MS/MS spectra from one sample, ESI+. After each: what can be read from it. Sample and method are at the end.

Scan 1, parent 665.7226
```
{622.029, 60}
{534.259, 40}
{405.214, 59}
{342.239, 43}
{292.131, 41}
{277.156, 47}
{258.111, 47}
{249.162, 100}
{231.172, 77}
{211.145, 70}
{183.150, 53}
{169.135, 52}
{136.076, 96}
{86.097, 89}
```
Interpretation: Small ions: 169.135 C9H17N2O+, 136.076 C8H10NO+, 86.097 C5H12N+. RT 5.0 min.

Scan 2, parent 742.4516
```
{742.452, 60} C38H60N7O8+ (precursor)
{625.374, 25} C33H49N6O6+
{512.286, 39} C22H38N7O7+
{484.294, 20}
{442.313, 31}
{441.307, 100}
{399.205, 32}
{324.229, 37}
{302.151, 28} C16H20N3O3+
{284.140, 25} C16H18N3O2+
{231.171, 29}
{211.145, 90} C11H19N2O2+
{183.151, 62} C10H19N2O+
{155.082, 48} C7H11N2O2+
```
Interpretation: Tentatively CCC(C)C(NC(=O)C(NC(=O)C1CCCN1C(=O)C(Cc1ccccc1)NC(=O)C1CCCN1C(=O)CN)C(C)CC)C(=O)NC(C(=O)O)C(C)C or a related isomer (C38H59N7O8, [M+H]+). (p = 0.52). RT 4.8 min.
Candidates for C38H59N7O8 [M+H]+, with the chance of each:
CCC(C)C(NC(=O)C(NC(=O)C1CCCN1C(=O)C(Cc1ccccc1)NC(=O)C1CCCN1C(=O)CN)C(C)CC)C(=O)NC(C(=O)O)C(C)C (42%)
CCC(C)C(NC(=O)C1CCCN1C(=O)C(Cc1ccccc1)NC(=O)C1CCCN1C(=O)CN)C(=O)NC(CC(C)C)C(=O)NC(C(=O)O)C(C)C (12%)
none of these (46%)

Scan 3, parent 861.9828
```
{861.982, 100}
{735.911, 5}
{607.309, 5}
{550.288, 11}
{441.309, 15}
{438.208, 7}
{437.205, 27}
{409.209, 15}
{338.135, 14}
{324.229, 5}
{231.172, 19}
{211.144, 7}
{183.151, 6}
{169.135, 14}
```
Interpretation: Small ions: 169.135 C9H17N2O+. RT 5.1 min.

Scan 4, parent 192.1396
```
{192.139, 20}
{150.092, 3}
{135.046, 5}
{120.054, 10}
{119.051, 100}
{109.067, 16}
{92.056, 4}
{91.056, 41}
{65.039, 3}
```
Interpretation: Ion formula probably C12H18NO+. This spectrum alone may not be enough to confirm it. Some main peaks are unassigned, so the spectrum may be mixed. RT 5.2 min.

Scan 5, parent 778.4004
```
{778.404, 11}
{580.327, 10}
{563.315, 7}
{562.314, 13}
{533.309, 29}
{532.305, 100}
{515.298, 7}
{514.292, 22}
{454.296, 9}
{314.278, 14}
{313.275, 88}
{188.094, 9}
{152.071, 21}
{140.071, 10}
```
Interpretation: Small ions: 152.071 C8H10NO2+, 140.071 C7H10NO2+. RT 6.6 min.

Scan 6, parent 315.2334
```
{315.232, 21} C21H31O2+ (precursor)
{297.221, 6}
{239.182, 6} C18H23+
{173.135, 6}
{159.117, 8}
{157.103, 5} C12H13+
{149.061, 21} C9H9O2+
{133.102, 10} C10H13+
{123.082, 8} C8H11O+
{119.088, 6}
{110.069, 6}
{109.066, 100} C7H9O+
{105.033, 6} C7H5O+
{97.066, 52} C6H9O+
```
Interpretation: Tentatively progesterone, CC(=O)C1CCC2C3CCC4=CC(=O)CCC4(C)C3CCC12C (C21H30O2, [M+H]+). (p = 0.52). RT 6.7 min.
Candidates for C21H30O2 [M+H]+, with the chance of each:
progesterone, CC(=O)C1CCC2C3CCC4=CC(=O)CCC4(C)C3CCC12C (52%)
CC(=O)C1CCC2C1CCC1(C)C2CCC2=CC(=O)CCC21C (16%)
CC(=O)C1CCC2C3CCC4=CC(=O)CCC4C3(C)CCC12C (6%)
CC(=O)C1CCC2C3CCC4=CCC(=O)CC4(C)C3CCC12C (4%)
none of these (22%)

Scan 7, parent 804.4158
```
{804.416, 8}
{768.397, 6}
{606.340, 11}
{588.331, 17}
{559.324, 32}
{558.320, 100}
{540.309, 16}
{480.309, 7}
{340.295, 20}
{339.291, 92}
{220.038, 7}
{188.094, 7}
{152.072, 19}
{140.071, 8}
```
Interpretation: Small ions: 152.072 C8H10NO2+. RT 6.8 min.

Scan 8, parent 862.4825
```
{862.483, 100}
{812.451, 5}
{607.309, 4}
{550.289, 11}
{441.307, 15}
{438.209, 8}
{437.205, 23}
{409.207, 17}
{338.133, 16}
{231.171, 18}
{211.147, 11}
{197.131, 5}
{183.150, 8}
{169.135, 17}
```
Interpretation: Small ions: 169.135 C9H17N2O+. RT 5.2 min.

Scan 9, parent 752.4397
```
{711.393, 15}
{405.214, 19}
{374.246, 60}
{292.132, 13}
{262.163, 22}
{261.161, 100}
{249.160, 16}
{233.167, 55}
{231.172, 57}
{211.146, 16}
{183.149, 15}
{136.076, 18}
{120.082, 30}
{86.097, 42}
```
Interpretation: Small ions: 120.082 C8H10N+, 86.097 C5H12N+. RT 5.3 min.

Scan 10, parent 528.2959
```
{353.156, 9}
{352.153, 52} C14H27NO7P+
{334.143, 16}
{309.109, 10}
{230.151, 18}
{229.145, 100} C12H21O4+
{197.045, 12} C9H9O5+
{186.187, 11} C11H24NO+
{180.139, 17} C11H18NO+
{168.176, 25} C11H22N+
{157.091, 11}
{142.026, 11}
{129.054, 22} C6H9O3+
{109.101, 15}
```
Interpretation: Ion formula probably C23H47NO10P+. (p = 0.65). RT 6.7 min.

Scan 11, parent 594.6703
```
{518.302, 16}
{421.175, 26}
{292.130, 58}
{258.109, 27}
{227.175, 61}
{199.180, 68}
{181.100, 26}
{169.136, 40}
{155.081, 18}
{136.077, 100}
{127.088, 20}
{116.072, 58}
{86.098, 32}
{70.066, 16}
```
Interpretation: Small ions: 136.077 C8H10NO+, 127.088 C6H11N2O+, 70.066 C4H8N+. RT 4.6 min.

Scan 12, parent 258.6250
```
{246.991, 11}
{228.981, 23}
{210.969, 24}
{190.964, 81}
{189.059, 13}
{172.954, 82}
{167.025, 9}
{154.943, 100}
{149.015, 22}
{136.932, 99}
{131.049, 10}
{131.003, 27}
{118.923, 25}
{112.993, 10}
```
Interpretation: Reads as inorganic or metal-containing ion. (p = 0.80). RT 6.7 min.

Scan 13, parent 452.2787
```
{312.263, 20}
{311.261, 100} C19H35O3+
{281.267, 4}
{280.266, 15} C18H34NO+
{219.209, 5}
{184.075, 6} C5H15NO4P+
{155.010, 7}
{139.114, 4}
{135.119, 5}
{121.105, 4}
{97.104, 5}
{95.088, 5}
```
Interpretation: Composition C21H43NO7P+; not identified further. A better scan would help confirm this. (p = 0.98). RT 6.6 min.

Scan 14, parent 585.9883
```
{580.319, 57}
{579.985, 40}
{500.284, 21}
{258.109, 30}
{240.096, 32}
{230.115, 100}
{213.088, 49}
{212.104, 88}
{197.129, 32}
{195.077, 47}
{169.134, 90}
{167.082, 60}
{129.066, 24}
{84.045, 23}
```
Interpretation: Small ions: 84.045 C4H6NO+. RT 4.8 min.

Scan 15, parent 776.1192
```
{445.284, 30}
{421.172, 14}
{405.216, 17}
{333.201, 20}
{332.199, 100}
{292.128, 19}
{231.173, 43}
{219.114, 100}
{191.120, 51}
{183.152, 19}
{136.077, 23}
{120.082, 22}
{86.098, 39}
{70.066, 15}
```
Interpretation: Small ions: 86.098 C5H12N+, 70.066 C4H8N+. RT 5.3 min.

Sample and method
Source given for the study: food metagenome
MS platform: maXis
Preparation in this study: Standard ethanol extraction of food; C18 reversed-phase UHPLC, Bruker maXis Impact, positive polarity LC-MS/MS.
Sample metadata: extract: ethanol; food item: butter; material: food; method: C18 RP-UHPLC, positive polarity, maXis Impact
Dataset: GFOP - Food - Plate9 complex
